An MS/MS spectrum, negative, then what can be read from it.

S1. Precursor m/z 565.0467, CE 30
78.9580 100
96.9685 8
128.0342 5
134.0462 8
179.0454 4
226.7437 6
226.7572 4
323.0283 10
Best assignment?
[M-H]- of C15H24N2O17P2; a weak lead is Uridine diphosphate glucose, O=c1nc(O)ccn1C1OC(COP(=O)(O)OP(=O)(O)OC2OC(CO)C(O)C(O)C2O)C(O)C1O or something close to it. Class: Pyrimidine nucleotides. (p = 0.51) The spectrum may be mixed. Elutes at 11.6 min.
Peak assignments: m/z 78.9580 O3P-; m/z 96.9685 H2O4P-; m/z 128.0342 C5H6NO3-; m/z 179.0454 C8H7N2O3-; m/z 323.0283 C7H17O10P2-
Ranked candidates for C15H24N2O17P2 [M-H]-: 0.51 Uridine diphosphate glucose, O=c1nc(O)ccn1C1OC(COP(=O)(O)OP(=O)(O)OC2OC(CO)C(O)C(O)C2O)C(O)C1O; 0.08 O=c1ccn(C2OC(COP(=O)(O)OP(=O)(O)OC3OC(C(O)CO)C(O)C3O)C(O)C2O)c(=O)[nH]1; 0.07 O=CC(O)C(O)C(O)C(CO)OP(=O)(OCC1OC(n2ccc(=O)[nH]c2=O)C(O)C1O)OP(=O)(O)O; 0.05 O=c1ccn(C2OC(COP(=O)(O)OP(=O)(O)OCC3(O)OC(CO)C(O)C3O)C(O)C2O)c(=O)[nH]1; 0.03 O=c1cc(C2OC(COP(=O)(O)OP(=O)(O)OC3OC(CO)C(O)C(O)C3O)C(O)C2O)[nH]c(=O)[nH]1; 0.26 something else

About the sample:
Sample origin: Mus musculus
Acquired on: Thermo Q Exactive HF-X Orbitrap
Material: Liver
Method: HILIC negative mode
Genotype: hepatic Pptc7 knockout
Extract: acetonitrile/methanol/water 4/4/2
Treatment: fasting 18 h
Sample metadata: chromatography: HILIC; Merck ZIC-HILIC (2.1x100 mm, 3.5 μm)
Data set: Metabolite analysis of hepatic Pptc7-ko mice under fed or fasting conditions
